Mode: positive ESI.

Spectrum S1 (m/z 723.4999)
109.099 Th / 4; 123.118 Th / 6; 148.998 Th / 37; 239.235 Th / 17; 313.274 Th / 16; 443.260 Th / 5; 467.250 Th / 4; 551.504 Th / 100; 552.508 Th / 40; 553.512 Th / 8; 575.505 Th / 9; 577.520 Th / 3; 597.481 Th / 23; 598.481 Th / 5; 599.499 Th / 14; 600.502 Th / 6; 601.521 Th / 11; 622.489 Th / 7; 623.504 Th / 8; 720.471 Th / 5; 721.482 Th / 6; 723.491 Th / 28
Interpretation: Likely formula C41H71O8P ([M+H]+, ion C41H72O8P+). A better scan would help confirm this. Retention 622 s.
Structure candidates for C41H71O8P [M+H]+, most likely first: CCC=CCC=CCC=CCCCCCCCC(=O)OC(COC(=O)CCCCCCCC=CCC=CCCCCC)COP(=O)(O)OCC, p=30%; not listed, p=70%
Peak formulas, by exact mass: 313.274: C19H37O3+; 551.504: C35H67O4+ (loss of C6H5O4P); 575.505: C37H67O4+ (loss of C4H5O4P); 623.504: C41H67O4+ (loss of H5O4P); 723.491: C41H72O8P+ precursor

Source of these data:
Source given for the study: food metagenome
Instrument: maXis
Preparation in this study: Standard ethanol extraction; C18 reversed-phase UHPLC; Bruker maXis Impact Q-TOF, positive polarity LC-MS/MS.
Study design: Global FoodOmics survey of metabolites in many fruits and vegetables, extracted with ethanol. Each run is a different food item, with no experimental treatment groups, plus blanks and a standard mix.
This injection: extract: ethanol; method: C18 RP-UHPLC, positive mode, maXis Impact; material: green olive
Title: GFOP - Food - Plate12 fruit vegetable
